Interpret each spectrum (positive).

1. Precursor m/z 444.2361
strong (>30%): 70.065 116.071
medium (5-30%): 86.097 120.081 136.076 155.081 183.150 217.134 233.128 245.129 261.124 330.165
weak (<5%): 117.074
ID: Fragments with one fitting formula: 155.081 C7H11N2O2+, 136.076 C8H10NO+, 120.081 C8H10N+, 116.071 C5H10NO2+, 86.097 C5H12N+, 70.065 C4H8N+. RT = 6.4 min

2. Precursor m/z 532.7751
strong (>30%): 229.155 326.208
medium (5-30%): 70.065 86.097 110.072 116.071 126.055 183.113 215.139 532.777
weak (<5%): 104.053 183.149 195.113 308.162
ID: Fragments with one fitting formula: 126.055 C6H8NO2+, 116.071 C5H10NO2+, 70.065 C4H8N+. RT = 6.4 min

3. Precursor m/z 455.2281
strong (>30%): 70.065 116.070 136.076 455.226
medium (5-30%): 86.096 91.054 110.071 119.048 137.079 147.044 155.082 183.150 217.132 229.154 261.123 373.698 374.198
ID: Formula candidates: C24H31N4O5+ (80% of fragment height). The first would be C24H30N4O5 as [M+H]+. Assuming C24H31N4O5+: main product ions: 261.123 C14H17N2O3+, 229.154 C11H21N2O3+, 183.150 C10H19N2O+, 155.082 C7H11N2O2+, 147.044 C9H7O2+, 136.076 C8H10NO+, 119.048 C8H7O+, 116.070 C5H10NO2+, 110.071 C5H8N3+, 91.054 C7H7+, 86.096 C5H12N+, 70.065 C4H8N+. RT = 6.4 min

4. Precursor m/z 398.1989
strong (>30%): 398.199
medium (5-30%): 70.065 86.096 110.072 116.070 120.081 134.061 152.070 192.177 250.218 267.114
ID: Fragments with one fitting formula: 152.070 C8H10NO2+, 120.081 C8H10N+, 86.096 C5H12N+, 70.065 C4H8N+. RT = 6.7 min

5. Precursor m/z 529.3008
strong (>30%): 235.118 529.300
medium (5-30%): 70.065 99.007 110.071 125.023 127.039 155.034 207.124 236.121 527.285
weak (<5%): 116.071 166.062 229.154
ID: Fragments with one fitting formula: 155.034 C7H7O4+, 127.039 C6H7O3+, 125.023 C6H5O3+, 110.071 C5H8N3+, 99.007 C4H3O3+, 70.065 C4H8N+. RT = 6.7 min

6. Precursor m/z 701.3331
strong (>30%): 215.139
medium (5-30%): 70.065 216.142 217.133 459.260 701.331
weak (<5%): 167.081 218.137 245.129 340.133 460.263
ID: Fragments with one fitting formula: 70.065 C4H8N+. Formula candidates: C37H48F3N4O4S+ (97% of fragment height). RT = 6.9 min

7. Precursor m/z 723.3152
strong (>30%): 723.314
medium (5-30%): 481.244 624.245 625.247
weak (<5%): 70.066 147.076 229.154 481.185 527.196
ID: Fragments with one fitting formula: 147.076 C5H11N2O3+, 70.066 C4H8N+. Formula candidates: C35H51N2O12S+ (100% of fragment height). RT = 6.9 min

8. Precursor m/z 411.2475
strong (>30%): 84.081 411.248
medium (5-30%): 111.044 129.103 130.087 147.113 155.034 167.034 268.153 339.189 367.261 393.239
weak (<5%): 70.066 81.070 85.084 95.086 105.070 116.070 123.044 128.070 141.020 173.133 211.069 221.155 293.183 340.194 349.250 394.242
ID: Likely formula C21H34N2O6 ([M+H]+, ion C21H35N2O6+). Likely class: Carboxylic acids and derivatives. RT = 7.0 min.
Peak assignments: 411.248 C21H35N2O6+ precursor; 393.239 C21H33N2O5+; 173.133 C13H17+; 167.034 C8H7O4+; 155.034 C7H7O4+; 147.113 C6H15N2O2+; 130.087 C6H12NO2+; 129.103 C6H13N2O+; 128.070 C6H10NO2+; 123.044 C7H7O2+; 116.070 C5H10NO2+; 111.044 C6H7O2+; 105.070 C8H9+; 95.086 C7H11+; 84.081 C5H10N+; 81.070 C6H9+; 70.066 C4H8N+

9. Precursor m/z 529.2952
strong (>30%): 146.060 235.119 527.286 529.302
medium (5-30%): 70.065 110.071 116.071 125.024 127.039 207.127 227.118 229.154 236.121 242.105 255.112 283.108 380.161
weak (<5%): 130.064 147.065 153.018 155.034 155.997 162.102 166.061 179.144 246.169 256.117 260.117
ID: Fragments with one fitting formula: 127.039 C6H7O3+, 125.024 C6H5O3+, 116.071 C5H10NO2+, 110.071 C5H8N3+, 70.065 C4H8N+. RT = 7.1 min

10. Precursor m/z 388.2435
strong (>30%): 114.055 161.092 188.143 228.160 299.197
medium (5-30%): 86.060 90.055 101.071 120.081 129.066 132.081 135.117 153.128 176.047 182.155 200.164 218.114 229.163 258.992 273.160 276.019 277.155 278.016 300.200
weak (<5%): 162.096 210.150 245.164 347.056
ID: Likely formula C18H33N3O6 ([M+H]+, ion C18H34N3O6+). RT = 7.1 min.
Peak assignments: 299.197 C15H27N2O4+; 277.155 C15H21N2O3+; 273.160 C16H21N2O2+; 228.160 C12H22NO3+; 218.114 C8H16N3O4+; 200.164 C11H22NO2+; 188.143 C13H18N+; 176.047 C10H8O3+•; 161.092 C6H13N2O3+; 153.128 C10H17O+; 135.117 C10H15+; 132.081 C9H10N+; 129.066 C5H9N2O2+; 120.081 C8H10N+; 114.055 C5H8NO2+; 101.071 C4H9N2O+; 90.055 C3H8NO2+; 86.060 C4H8NO+
Structure candidates for C18H33N3O6 [M+H]+, most likely first: CCCCCCCC(O)CC(=O)NCC(=O)NC(C)C(=O)NC(C)C(=O)O (in silico) (19%); not listed (81%)

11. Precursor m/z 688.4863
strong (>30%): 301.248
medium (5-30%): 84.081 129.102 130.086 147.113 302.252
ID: Fragments with one fitting formula: 147.113 C6H15N2O2+, 130.086 C6H12NO2+, 129.102 C6H13N2O+, 84.081 C5H10N+. RT = 7.2 min

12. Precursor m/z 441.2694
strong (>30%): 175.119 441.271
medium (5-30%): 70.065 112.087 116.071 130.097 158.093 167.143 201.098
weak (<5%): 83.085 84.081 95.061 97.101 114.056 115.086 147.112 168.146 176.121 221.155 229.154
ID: Likely formula C21H36N4O6 ([M+H]+, ion C21H37N4O6+). Likely class: Carboxylic acids and derivatives. RT = 7.4 min.
Peak assignments: 441.271 C21H37N4O6+ precursor; 229.154 C11H21N2O3+; 201.098 C7H13N4O3+; 175.119 C6H15N4O2+; 167.143 C11H19O+; 158.093 C6H12N3O2+; 147.112 C6H15N2O2+; 130.097 C5H12N3O+; 116.071 C5H10NO2+; 112.087 C5H10N3+; 97.101 C7H13+; 84.081 C5H10N+; 70.065 C4H8N+

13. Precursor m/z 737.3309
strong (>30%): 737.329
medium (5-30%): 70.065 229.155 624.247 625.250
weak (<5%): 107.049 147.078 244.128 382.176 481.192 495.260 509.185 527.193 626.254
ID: Fragments with one fitting formula: 107.049 C7H7O+, 70.065 C4H8N+. RT = 7.5 min

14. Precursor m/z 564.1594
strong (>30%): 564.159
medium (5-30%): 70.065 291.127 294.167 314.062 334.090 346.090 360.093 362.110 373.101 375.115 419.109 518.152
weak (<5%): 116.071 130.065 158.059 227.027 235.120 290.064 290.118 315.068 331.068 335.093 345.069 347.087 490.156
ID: Fragments with one fitting formula: 130.065 C9H8N+, 116.071 C5H10NO2+, 70.065 C4H8N+. RT = 7.6 min

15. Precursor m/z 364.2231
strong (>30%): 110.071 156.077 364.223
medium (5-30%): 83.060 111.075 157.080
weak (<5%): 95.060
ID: Formula candidates: C19H30N3O4+ (79% of fragment height). The first would be C19H29N3O4 as [M+H]+. Assuming C19H30N3O4+: peaks explained: 156.077 C6H10N3O2+, 110.071 C5H8N3+, 83.060 C4H7N2+. RT = 7.8 min

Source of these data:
Organism: Burkholderia
Acquired on: impact
Sample metadata: extract: solid-phase extraction; time: 24 h; strain: Burkholderia multivorans CF-1; medium: LB
Title: Burkholderia trimethoprim LB
Tags: Burkholderia, Trimethoprim
